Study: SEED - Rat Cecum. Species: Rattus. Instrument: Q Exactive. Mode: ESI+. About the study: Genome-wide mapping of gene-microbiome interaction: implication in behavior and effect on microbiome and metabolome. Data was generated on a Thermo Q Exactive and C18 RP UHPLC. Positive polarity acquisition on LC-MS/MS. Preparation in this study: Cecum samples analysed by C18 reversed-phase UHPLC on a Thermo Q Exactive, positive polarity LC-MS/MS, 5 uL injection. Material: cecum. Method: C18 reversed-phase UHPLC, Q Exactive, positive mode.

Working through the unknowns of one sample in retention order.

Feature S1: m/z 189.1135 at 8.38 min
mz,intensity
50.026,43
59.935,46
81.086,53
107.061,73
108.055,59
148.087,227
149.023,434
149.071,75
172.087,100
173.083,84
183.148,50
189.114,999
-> The ion is C10H13N4+.

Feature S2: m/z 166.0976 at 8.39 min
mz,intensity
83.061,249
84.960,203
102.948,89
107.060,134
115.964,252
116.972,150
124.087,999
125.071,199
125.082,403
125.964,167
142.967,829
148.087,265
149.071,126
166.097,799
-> C8H12N3O+; most likely C8H11N3O as [M+H]+. No structure assigned.

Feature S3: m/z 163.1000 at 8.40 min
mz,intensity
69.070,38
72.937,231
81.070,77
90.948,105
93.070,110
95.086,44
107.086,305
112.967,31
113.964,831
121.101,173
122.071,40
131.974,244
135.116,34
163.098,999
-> Low-mass fragments fit 121.101 C9H13+, 107.086 C8H11+, 95.086 C7H11+, 93.070 C7H9+.
